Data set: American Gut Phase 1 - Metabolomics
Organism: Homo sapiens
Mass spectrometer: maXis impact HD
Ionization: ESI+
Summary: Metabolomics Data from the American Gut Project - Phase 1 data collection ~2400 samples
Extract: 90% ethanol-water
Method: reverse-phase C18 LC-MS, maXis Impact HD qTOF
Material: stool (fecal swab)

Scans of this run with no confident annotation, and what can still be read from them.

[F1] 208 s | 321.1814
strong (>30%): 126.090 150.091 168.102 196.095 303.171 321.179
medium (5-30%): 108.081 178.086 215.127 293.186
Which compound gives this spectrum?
Ion C17H25N2O4+, likely [M+H]+ of C17H24N2O4; structure open.
Peak formulas, by exact mass: 108.081: C7H10N+ | 150.091: C9H12NO+ | 168.102: C9H14NO2+ | 178.086: C10H12NO2+ | 215.127: C11H19O4+ | 293.186: C16H25N2O3+ | 303.171: C17H23N2O3+ | 321.179: C17H25N2O4+ precursor

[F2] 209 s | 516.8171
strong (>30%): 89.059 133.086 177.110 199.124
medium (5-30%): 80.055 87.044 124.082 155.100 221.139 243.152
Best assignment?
Fragments with one fitting formula: 133.086 C6H13O3+, 89.059 C4H9O2+, 87.044 C4H7O2+.

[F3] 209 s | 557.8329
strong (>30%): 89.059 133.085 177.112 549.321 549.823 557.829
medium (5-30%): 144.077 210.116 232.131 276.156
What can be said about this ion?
Fragments with one fitting formula: 89.059 C4H9O2+.

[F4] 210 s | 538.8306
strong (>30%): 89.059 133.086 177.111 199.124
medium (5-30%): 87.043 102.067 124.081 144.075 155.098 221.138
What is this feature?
Fragments with one fitting formula: 89.059 C4H9O2+, 87.043 C4H7O2+.

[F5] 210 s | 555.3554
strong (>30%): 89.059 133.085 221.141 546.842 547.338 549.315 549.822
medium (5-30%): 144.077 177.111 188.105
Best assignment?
Ion formula probably C30H51O9+. A better scan would help confirm this.

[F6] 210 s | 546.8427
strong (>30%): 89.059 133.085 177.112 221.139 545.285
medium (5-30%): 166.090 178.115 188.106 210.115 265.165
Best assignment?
Fragments with one fitting formula: 89.059 C4H9O2+.

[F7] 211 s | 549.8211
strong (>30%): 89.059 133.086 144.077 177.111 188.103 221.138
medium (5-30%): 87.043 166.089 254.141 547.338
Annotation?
Fragments with one fitting formula: 133.086 C6H13O3+, 89.059 C4H9O2+.

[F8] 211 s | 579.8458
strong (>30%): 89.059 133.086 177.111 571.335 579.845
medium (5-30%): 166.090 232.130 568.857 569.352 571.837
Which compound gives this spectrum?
Fragments with one fitting formula: 133.086 C6H13O3+, 89.059 C4H9O2+.

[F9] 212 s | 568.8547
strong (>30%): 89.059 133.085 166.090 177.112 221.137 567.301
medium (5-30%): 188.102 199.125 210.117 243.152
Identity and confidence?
Fragments with one fitting formula: 89.059 C4H9O2+.

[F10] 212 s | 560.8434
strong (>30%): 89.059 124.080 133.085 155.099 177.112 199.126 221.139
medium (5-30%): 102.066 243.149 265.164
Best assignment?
Fragments with one fitting formula: 102.066 C3H8N3O+, 89.059 C4H9O2+.

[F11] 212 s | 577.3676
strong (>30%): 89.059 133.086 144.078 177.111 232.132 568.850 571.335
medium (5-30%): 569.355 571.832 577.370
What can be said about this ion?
Fragments with one fitting formula: 89.059 C4H9O2+.

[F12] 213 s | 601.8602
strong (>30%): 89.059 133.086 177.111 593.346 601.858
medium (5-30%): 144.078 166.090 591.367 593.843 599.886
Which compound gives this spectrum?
Fragments with one fitting formula: 133.086 C6H13O3+, 89.059 C4H9O2+.

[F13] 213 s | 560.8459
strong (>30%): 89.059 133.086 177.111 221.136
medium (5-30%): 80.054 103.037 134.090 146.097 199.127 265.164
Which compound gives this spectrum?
Fragments with one fitting formula: 146.097 C10H12N+, 89.059 C4H9O2+.

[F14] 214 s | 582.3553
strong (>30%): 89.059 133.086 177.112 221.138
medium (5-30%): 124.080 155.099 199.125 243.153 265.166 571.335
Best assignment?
Fragments with one fitting formula: 89.059 C4H9O2+.

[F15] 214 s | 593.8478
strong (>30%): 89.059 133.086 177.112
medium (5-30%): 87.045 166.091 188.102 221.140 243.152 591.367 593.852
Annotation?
Fragments with one fitting formula: 89.059 C4H9O2+, 87.045 C4H7O2+.

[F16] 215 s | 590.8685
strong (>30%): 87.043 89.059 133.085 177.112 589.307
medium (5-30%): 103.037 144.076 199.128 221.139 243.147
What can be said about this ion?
Fragments with one fitting formula: 144.076 C5H10N3O2+, 89.059 C4H9O2+, 87.043 C4H7O2+.

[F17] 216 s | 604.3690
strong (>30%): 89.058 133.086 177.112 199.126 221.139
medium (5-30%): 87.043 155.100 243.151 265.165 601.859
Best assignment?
Ion formula probably C30H54NO11+. A better scan would help confirm this.
Peak formulas, by exact mass: 133.086: C6H13O3+ | 177.112: C8H17O4+ | 221.139: C10H21O5+ | 265.165: C12H25O6+

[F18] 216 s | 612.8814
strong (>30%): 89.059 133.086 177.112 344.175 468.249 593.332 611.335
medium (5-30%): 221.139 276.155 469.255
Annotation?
Fragments with one fitting formula: 89.059 C4H9O2+.

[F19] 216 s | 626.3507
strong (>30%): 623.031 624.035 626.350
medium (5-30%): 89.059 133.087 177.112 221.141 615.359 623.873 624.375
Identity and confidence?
Ion formula probably C30H53NNaO11+. Another ion of the same compound would help confirm this. Much of the strong signal is not assigned to this ion.

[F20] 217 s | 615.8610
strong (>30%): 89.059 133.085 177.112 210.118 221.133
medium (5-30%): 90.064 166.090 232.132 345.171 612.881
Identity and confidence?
Fragments with one fitting formula: 89.059 C4H9O2+.

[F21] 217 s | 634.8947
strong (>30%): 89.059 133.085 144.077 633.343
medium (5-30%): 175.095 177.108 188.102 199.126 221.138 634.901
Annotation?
Fragments with one fitting formula: 89.059 C4H9O2+.

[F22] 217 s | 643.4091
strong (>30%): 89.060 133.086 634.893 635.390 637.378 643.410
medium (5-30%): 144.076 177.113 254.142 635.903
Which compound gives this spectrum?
Fragments with one fitting formula: 144.076 C5H10N3O2+, 133.086 C6H13O3+, 89.060 C4H9O2+.

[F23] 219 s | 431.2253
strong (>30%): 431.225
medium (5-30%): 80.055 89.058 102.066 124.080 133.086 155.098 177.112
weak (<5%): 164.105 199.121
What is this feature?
Ion formula C19H36NaO9+; adduct and structure open. Another ion of the same compound would help confirm this.

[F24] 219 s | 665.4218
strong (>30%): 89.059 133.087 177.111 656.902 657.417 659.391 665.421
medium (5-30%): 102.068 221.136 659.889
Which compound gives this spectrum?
Ion formula probably C32H66KO11+. A better scan would help confirm this.

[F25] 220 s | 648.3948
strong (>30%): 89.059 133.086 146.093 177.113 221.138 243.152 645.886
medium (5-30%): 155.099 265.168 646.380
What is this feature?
Ion formula probably C32H58NO12+. A better scan would help confirm this.
Peak formulas, by exact mass: 89.059: C4H9O2+ | 133.086: C6H13O3+ | 177.113: C8H17O4+ | 221.138: C10H21O5+ | 265.168: C15H23NO3+•

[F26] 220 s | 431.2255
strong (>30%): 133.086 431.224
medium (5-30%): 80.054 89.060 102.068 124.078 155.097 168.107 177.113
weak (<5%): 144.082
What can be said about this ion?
Ion C19H36NaO9+, likely [M+Na]+ of C19H36O9; structure open. Another ion of the same compound would help confirm this.
Peak formulas, by exact mass: 89.060: C4H9O2+ | 133.086: C6H13O3+ | 431.224: C19H36NaO9+ precursor

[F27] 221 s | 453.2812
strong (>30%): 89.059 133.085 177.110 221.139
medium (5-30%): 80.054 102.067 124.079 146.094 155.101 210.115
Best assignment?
Fragments with one fitting formula: 89.059 C4H9O2+.

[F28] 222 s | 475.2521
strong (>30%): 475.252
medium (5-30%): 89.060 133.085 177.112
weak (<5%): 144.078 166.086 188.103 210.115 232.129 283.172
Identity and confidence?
Ion C21H40NaO10+, likely [M+Na]+ of C21H40O10; structure open. Another ion of the same compound would help confirm this.
Peak formulas, by exact mass: 89.060: C4H9O2+ | 133.085: C6H13O3+ | 177.112: C8H17O4+ | 475.252: C21H40NaO10+ precursor

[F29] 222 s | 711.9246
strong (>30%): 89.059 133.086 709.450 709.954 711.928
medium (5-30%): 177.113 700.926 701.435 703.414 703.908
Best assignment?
Fragments with one fitting formula: 133.086 C6H13O3+, 89.059 C4H9O2+.

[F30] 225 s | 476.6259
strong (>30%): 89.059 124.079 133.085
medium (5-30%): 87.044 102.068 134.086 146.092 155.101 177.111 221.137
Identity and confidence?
Fragments with one fitting formula: 89.059 C4H9O2+, 87.044 C4H7O2+.

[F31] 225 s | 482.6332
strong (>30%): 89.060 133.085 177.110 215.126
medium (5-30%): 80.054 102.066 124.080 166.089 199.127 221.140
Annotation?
Fragments with one fitting formula: 89.060 C4H9O2+.

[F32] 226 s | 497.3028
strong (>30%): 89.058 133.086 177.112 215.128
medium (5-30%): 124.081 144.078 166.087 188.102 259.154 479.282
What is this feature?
Fragments with one fitting formula: 133.086 C6H13O3+.

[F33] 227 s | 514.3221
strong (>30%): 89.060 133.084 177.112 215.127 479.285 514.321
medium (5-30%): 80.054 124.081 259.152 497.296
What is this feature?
Ion C23H48NO11+, likely [M+NH4]+ of C23H44O11; structure open.
Peak formulas, by exact mass: 89.060: C4H9O2+ | 177.112: C8H17O4+ | 215.127: C11H19O4+ | 479.285: C23H43O10+ | 497.296: C23H45O11+ | 514.321: C23H48NO11+ precursor
Candidates for C23H44O11 [M+NH4]+, with the chance of each: O=C(O)CCCCCCCC(=O)OCCOCCOCCOCCOCCOCCOCCO (in silico), p=18% | not listed, p=82%

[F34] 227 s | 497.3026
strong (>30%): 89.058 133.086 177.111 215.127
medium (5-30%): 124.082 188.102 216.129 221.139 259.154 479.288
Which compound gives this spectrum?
Not annotated.
